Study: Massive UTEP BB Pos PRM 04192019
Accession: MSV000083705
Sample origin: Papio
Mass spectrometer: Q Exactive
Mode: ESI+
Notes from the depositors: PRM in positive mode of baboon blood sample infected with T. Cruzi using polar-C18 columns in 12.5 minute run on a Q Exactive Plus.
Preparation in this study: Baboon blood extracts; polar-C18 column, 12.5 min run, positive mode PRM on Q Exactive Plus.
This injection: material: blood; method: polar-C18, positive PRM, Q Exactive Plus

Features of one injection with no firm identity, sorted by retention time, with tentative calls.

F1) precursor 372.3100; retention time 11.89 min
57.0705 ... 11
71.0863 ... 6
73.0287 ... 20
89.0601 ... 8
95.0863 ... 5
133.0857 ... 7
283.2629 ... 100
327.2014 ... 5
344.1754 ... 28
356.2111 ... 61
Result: Best ion formula, uncertain: C21H42NO4+. The call may need more than this one scan.
Annotated peaks: 57.0705 C4H9+; 71.0863 C5H11+; 73.0287 C3H5O2+; 95.0863 C7H11+; 283.2629 C18H35O2+ loss of C3H7NO2

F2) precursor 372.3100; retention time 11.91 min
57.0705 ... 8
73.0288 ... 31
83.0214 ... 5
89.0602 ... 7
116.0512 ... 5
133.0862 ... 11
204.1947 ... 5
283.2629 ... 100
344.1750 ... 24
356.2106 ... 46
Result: Best ion formula, uncertain: C21H42NO4+. A better scan would help confirm this.
Annotated peaks: 57.0705 C4H9+; 73.0288 C3H5O2+; 116.0512 C8H6N+; 204.1947 C11H26NO2+ loss of C10H16O2; 283.2629 C18H35O2+ loss of C3H7NO2

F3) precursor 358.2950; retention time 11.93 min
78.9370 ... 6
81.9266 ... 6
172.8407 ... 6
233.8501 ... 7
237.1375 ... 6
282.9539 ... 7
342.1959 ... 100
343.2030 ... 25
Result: Best ion formula, uncertain: C20H40NO4+. A better scan would help confirm this.

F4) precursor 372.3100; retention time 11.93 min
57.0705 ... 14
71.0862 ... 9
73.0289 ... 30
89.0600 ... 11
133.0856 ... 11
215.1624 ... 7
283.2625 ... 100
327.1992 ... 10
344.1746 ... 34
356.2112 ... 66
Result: Best ion formula, uncertain: C21H42NO4+. A better scan would help confirm this.
Annotated peaks: 57.0705 C4H9+; 71.0862 C5H11+; 73.0289 C3H5O2+; 283.2625 C18H35O2+ loss of C3H7NO2

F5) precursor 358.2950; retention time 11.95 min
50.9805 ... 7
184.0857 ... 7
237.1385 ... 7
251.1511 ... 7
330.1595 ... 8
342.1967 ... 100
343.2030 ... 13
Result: Best ion formula, uncertain: C20H40NO4+. A better scan would help confirm this.

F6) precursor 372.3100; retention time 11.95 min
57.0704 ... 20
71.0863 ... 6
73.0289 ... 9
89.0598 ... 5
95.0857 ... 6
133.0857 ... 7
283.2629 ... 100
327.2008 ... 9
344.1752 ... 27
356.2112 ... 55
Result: Best ion formula, uncertain: C21H42NO4+. A better scan would help confirm this.
Annotated peaks: 57.0704 C4H9+; 71.0863 C5H11+; 73.0289 C3H5O2+; 95.0857 C7H11+; 283.2629 C18H35O2+ loss of C3H7NO2

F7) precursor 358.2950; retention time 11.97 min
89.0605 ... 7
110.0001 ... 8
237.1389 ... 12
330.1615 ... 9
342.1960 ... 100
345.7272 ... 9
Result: Best ion formula, uncertain: C20H40NO4+. A better scan would help confirm this.

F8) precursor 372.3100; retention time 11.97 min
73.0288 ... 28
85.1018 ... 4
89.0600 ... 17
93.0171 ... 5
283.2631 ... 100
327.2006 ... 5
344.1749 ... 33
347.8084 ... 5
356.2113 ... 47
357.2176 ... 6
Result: Best ion formula, uncertain: C21H42NO4+. A better scan would help confirm this.
Annotated peaks: 73.0288 C3H5O2+; 85.1018 C6H13+; 93.0171 C2H5O4+; 283.2631 C18H35O2+ loss of C3H7NO2

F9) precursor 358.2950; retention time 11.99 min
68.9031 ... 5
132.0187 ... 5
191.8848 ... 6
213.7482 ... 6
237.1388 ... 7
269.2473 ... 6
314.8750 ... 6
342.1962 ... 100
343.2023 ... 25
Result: Best ion formula, uncertain: C20H40NO4+. A better scan would help confirm this.

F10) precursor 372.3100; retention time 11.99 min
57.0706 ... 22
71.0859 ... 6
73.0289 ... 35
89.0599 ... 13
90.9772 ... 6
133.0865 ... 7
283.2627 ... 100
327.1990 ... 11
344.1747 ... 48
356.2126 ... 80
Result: Best ion formula, uncertain: C21H42NO4+. A better scan would help confirm this.
Annotated peaks: 57.0706 C4H9+; 71.0859 C5H11+; 73.0289 C3H5O2+; 283.2627 C18H35O2+ loss of C3H7NO2

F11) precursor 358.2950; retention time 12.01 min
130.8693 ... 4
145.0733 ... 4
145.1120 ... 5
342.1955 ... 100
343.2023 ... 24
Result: Best ion formula, uncertain: C20H40NO4+. A better scan would help confirm this.

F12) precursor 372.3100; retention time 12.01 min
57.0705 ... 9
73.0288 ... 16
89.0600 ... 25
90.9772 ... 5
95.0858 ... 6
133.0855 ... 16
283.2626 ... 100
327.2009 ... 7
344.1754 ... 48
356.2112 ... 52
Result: Best ion formula, uncertain: C21H42NO4+. A better scan would help confirm this.
Annotated peaks: 57.0705 C4H9+; 73.0288 C3H5O2+; 95.0858 C7H11+; 283.2626 C18H35O2+ loss of C3H7NO2

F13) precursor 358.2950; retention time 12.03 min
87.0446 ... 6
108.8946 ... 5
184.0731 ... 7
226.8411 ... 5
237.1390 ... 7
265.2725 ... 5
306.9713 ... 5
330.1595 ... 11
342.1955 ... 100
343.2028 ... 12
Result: Best ion formula, uncertain: C20H40NO4+. A better scan would help confirm this.

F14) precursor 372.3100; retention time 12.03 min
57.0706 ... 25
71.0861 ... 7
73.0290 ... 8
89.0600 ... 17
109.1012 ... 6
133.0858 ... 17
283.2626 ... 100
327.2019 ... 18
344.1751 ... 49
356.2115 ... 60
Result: Best ion formula, uncertain: C21H42NO4+. A better scan would help confirm this.
Annotated peaks: 57.0706 C4H9+; 71.0861 C5H11+; 73.0290 C3H5O2+; 109.1012 C8H13+; 283.2626 C18H35O2+ loss of C3H7NO2

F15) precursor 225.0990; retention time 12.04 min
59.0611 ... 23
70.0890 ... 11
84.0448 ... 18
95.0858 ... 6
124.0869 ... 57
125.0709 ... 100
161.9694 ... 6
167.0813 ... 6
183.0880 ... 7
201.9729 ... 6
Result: Ion C9H13N4O3+, likely [M+H]+ of C9H12N4O3; structure open. A better scan would help confirm this.
Annotated peaks: 59.0611 C2H7N2+ loss of C7H6N2O3; 84.0448 C4H6NO+ loss of C5H7N3O2; 95.0858 C7H11+ loss of C2H2N4O3; 124.0869 C6H10N3+ loss of C3H3NO3; 125.0709 C6H9N2O+ loss of C3H4N2O2; 167.0813 C8H11N2O2+ loss of CH2N2O; 183.0880 C7H11N4O2+ loss of C2H2O

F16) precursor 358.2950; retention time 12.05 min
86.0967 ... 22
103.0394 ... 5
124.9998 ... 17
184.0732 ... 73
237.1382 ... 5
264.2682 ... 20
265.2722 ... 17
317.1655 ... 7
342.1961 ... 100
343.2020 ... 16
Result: Low-mass fragments fit 103.0394 C4H7O3+, 86.0967 C5H12N+.

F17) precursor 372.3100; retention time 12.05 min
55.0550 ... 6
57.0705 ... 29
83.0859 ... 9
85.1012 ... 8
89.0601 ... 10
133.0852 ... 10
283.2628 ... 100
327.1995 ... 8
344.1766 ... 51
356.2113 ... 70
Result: Best ion formula, uncertain: C21H42NO4+. A better scan would help confirm this.
Annotated peaks: 55.0550 C4H7+; 57.0705 C4H9+; 83.0859 C6H11+; 85.1012 C6H13+; 283.2628 C18H35O2+ loss of C3H7NO2

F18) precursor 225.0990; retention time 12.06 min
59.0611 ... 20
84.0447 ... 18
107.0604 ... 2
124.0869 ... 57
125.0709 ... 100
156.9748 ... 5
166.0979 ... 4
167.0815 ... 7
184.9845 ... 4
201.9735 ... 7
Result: Reads as inorganic or metal-containing ion. A better scan would help confirm this.

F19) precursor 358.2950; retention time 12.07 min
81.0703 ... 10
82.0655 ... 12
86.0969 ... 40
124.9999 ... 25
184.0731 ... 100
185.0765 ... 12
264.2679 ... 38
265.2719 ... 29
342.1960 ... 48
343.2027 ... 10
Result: Low-mass fragments fit 86.0969 C5H12N+, 82.0655 C5H8N+, 81.0703 C6H9+.

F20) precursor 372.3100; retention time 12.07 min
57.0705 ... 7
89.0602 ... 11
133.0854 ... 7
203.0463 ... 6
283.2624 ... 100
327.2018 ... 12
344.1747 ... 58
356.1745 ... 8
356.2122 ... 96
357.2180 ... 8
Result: Best ion formula, uncertain: C21H42NO4+. A better scan would help confirm this.

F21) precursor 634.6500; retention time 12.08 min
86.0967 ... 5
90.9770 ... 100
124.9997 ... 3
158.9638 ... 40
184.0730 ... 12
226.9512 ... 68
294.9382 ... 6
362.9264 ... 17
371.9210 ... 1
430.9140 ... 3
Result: Reads as inorganic or metal-containing ion.

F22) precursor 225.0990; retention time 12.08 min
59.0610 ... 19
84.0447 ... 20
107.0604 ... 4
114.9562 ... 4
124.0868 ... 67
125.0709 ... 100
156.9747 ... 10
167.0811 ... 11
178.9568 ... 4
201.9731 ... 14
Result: Reads as inorganic or metal-containing ion. A better scan would help confirm this.

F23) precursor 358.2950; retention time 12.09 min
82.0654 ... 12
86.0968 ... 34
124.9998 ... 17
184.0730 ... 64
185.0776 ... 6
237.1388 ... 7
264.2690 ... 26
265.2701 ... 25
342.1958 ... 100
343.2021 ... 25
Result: Low-mass fragments fit 86.0968 C5H12N+, 82.0654 C5H8N+.

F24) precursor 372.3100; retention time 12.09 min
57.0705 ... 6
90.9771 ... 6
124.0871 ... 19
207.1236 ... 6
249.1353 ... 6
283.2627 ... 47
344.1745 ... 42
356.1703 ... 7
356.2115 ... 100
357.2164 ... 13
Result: Best ion formula, uncertain: C21H42NO4+. A better scan would help confirm this.

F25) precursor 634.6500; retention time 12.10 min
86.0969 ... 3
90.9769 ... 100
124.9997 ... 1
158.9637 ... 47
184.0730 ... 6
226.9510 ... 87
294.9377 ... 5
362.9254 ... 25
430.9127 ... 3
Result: Reads as inorganic or metal-containing ion.

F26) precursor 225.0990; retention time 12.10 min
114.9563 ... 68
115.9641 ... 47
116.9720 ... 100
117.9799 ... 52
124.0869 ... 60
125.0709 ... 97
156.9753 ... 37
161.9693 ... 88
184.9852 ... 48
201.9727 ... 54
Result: Reads as inorganic or metal-containing ion.

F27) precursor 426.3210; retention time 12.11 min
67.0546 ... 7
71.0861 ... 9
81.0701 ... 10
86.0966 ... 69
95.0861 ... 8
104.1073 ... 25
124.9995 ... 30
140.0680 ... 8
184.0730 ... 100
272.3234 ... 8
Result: Low-mass fragments fit 104.1073 C5H14NO+, 95.0861 C7H11+, 86.0966 C5H12N+, 81.0701 C6H9+, 71.0861 C5H11+, 67.0546 C5H7+.

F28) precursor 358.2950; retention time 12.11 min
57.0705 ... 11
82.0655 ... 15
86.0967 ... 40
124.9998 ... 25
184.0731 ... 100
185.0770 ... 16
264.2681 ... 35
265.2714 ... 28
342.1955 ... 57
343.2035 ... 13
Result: Low-mass fragments fit 86.0967 C5H12N+, 82.0655 C5H8N+, 57.0705 C4H9+.

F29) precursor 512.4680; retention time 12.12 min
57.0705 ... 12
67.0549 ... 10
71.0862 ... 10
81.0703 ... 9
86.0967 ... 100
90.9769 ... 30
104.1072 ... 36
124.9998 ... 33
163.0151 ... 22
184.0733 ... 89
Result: Low-mass fragments fit 104.1072 C5H14NO+, 86.0967 C5H12N+, 81.0703 C6H9+, 71.0862 C5H11+, 67.0549 C5H7+, 57.0705 C4H9+.

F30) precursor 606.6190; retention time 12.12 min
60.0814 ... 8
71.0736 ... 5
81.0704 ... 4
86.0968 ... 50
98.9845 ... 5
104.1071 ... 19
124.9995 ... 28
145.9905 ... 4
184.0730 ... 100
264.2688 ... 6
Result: Low-mass fragments fit 104.1071 C5H14NO+, 86.0968 C5H12N+, 60.0814 C3H10N+.

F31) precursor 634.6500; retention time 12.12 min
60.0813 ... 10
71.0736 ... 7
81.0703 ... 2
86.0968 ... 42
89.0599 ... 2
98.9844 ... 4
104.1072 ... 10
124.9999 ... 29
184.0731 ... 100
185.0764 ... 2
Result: Reads as inorganic or metal-containing ion. A better scan would help confirm this.

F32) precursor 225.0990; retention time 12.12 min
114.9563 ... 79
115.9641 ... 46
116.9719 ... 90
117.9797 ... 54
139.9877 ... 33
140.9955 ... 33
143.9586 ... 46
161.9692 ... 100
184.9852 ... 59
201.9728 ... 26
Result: Reads as inorganic or metal-containing ion. A better scan would help confirm this.

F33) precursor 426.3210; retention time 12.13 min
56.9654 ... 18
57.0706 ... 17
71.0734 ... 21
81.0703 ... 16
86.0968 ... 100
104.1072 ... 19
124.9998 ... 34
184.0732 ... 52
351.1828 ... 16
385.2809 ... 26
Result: Low-mass fragments fit 104.1072 C5H14NO+, 86.0968 C5H12N+, 81.0703 C6H9+, 57.0706 C4H9+.

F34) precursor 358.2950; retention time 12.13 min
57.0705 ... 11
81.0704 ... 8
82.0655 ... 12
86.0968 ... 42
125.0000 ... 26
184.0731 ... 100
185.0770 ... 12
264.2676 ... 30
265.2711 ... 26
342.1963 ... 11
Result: Low-mass fragments fit 86.0968 C5H12N+, 82.0655 C5H8N+, 81.0704 C6H9+, 57.0705 C4H9+.
